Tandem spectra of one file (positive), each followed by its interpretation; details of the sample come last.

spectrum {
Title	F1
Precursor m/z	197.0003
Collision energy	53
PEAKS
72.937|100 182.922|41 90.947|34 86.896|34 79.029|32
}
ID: Reads as inorganic or metal-containing ion. (p = 0.65). RT = 25.4 min

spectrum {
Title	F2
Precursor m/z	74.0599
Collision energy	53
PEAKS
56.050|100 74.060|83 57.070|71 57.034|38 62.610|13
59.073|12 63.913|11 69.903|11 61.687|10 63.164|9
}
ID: Tentative composition C3H8NO+. The call may need more than this one scan. (p = 0.67) The spectrum may be mixed. RT = 25.3 min.
Fragment ions: 56.050: C3H6N+ (H2O lost); 57.034: C3H5O+ (NH3 lost); 74.060: precursor
Candidates for C3H7NO [M+H]+, with the chance of each: N-Methylacetamide, CNC(C)=O 0.09; Propanamide, CCC(N)=O 0.07; 3-methylaziridin-2-ol, CC1NC1O 0.06; Acetone oxime, CC(C)=NO 0.04; 3-aminoprop-2-en-1-ol, NC=CCO 0.03; something else 0.71

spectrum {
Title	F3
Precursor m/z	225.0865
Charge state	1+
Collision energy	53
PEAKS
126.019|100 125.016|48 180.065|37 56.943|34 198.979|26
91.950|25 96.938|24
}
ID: The ion is C12H15ClNO+. What was isolated is the M+1 isotope of that ion. RT = 25.3 min

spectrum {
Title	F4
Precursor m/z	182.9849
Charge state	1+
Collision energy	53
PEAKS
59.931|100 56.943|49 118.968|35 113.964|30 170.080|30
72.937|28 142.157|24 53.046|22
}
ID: Reads as inorganic or metal-containing ion. (p = 0.80). RT = 25.4 min

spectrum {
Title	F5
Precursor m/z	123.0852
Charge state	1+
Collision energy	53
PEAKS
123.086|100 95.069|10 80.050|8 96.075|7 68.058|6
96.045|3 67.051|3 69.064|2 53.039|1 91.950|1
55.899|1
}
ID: Mass differences fit HCN to 96.075. No formula scored well. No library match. RT = 25.5 min

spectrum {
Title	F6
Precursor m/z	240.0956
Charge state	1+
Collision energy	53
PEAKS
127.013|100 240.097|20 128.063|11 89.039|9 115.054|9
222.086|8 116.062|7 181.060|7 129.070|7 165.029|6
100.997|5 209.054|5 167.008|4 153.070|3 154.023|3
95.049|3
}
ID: The ion is C13H17ClNO+. What was isolated is the M+2 isotope of that ion. RT = 25.5 min

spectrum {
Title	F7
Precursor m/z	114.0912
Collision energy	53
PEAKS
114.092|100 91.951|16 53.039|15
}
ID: Tentative composition C6H12NO+. A better scan would help confirm this. The spectrum may be mixed. RT = 25.4 min

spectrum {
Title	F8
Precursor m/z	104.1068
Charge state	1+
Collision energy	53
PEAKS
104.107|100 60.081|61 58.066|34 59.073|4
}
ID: Tentatively Choline, C[N+](C)(C)CCO (C5H14NO, [M]+). Class: Organonitrogen compounds. (p = 0.67). RT = 25.3 min.
Fragment ions: 58.066: C3H8N+ (C2H6O lost); 60.081: C3H10N+ (C2H4O lost); 104.107: precursor
Candidates for C5H14NO [M]+, with the chance of each: Choline, C[N+](C)(C)CCO 0.67; something else 0.33

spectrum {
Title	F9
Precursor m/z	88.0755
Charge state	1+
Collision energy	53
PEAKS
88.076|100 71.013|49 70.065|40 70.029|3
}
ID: C4H10NO+; most likely C4H9NO as [M+H]+. No structure assigned. RT = 25.4 min

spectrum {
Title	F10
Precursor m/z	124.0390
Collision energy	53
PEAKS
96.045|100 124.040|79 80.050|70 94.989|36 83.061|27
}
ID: Tentatively nicotinic acid, O=C(O)c1cccnc1 or a related isomer (C6H5NO2, [M+H]+). Class: Pyridines and derivatives. (p = 0.52) The spectrum may be mixed. RT = 25.4 min.
Fragment ions: 80.050: C5H6N+ (CO2 lost); 96.045: C5H6NO+ (CO lost); 124.040: precursor
Candidates for C6H5NO2 [M+H]+, with the chance of each: nicotinic acid, O=C(O)c1cccnc1 0.48; Isonicotinic acid, O=C(O)c1ccncc1 0.16; something else 0.36

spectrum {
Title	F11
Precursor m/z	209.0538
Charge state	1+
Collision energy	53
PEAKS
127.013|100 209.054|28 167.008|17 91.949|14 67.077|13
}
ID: The ion is C12H12ClO+. What was isolated is the M+2 isotope of that ion. RT = 25.3 min

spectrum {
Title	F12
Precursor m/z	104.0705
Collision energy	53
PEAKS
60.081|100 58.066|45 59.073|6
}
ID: C4H10NO2+; most likely C4H9NO2 as [M+H]+. No structure assigned. (p = 0.74) The spectrum may be mixed. RT = 25.4 min.
Fragment ions: 58.066: C3H8N+ (CH2O2 lost); 60.081: C3H10N+ (CO2 lost)

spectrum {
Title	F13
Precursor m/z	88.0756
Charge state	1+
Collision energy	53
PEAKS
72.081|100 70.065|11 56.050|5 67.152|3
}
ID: C4H10NO+; most likely C4H9NO as [M+H]+. No structure assigned. RT = 25.5 min

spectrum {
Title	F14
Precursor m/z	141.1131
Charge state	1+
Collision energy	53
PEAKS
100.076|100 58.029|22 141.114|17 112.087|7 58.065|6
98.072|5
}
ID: Tentative composition C6H13N4+. Much of the strong signal is not assigned to this ion. RT = 25.4 min

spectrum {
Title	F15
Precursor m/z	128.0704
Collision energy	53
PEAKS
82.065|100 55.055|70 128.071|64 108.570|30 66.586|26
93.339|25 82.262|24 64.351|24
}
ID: The ion is C6H10NO2+. (p = 1.00). RT = 25.5 min.
Fragment ions: 55.055: C4H7+ (C2H3NO2 lost); 82.065: C5H8N+ (CH2O2 lost); 128.071: precursor
Candidates, with the chance of each: O=C(O)C1=NCCCC1 as [M+H]+ 0.16; Isoguvacine, O=C(O)C1=CCNCC1 as [M+H]+ 0.07; O=C(O)C1CCC(O)CN1 as [M+H-H2O]+ 0.04; 4-Methylene-proline, C=C1CNC(C(=O)O)C1 as [M+H]+ 0.04; something else 0.69

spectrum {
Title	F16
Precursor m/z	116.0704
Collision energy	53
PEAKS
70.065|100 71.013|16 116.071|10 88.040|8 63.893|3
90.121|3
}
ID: Tentatively Proline, O=C(O)C1CCCN1 (C5H9NO2, [M+H]+). Class: Carboxylic acids and derivatives. (p = 0.59). RT = 25.3 min.
Fragment ions: 70.065: C4H8N+ (CH2O2 lost); 71.013: C3H3O2+ (C2H7N lost); 88.040: C3H6NO2+ (C2H4 lost); 116.071: precursor
Candidates for C5H9NO2 [M+H]+, with the chance of each: Proline, O=C(O)C1CCCN1 0.59; something else 0.41

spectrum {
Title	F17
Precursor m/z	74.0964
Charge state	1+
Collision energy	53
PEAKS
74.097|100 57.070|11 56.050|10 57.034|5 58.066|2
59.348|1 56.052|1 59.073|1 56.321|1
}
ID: C4H12N+; most likely C4H11N as [M+H]+. No structure assigned. RT = 25.5 min

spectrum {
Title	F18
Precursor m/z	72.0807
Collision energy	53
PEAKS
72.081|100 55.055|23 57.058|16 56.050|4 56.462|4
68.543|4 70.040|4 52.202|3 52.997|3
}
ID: C4H10N+; most likely C4H9N as [M+H]+. No structure assigned. (p = 0.83). RT = 25.4 min.
Fragment ions: 55.055: C4H7+ (NH3 lost); 56.050: C3H6N+ (CH4 lost); 72.081: precursor

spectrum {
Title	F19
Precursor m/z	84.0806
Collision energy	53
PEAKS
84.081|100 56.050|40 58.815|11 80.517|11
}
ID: The ion is C5H10N+. A better scan would help confirm this. (p = 0.98) The spectrum may be mixed. RT = 25.4 min.
Fragment ions: 56.050: C3H6N+ (C2H4 lost); 84.081: precursor
Candidates for C5H11NO [M+H-H2O]+, with the chance of each: Prolinol, OCC1CCCN1 0.22; something else 0.78

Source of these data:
Sample origin: Rattus norvegicus
MS platform: Thermo Q Exactive Orbitrap
This injection: health: chronic social isolation (depression model); dose: 15 mg/kg/day; time: 3 weeks treatment; material: serum; treatment: fluoxetine; group: Chronic social isolation
Project: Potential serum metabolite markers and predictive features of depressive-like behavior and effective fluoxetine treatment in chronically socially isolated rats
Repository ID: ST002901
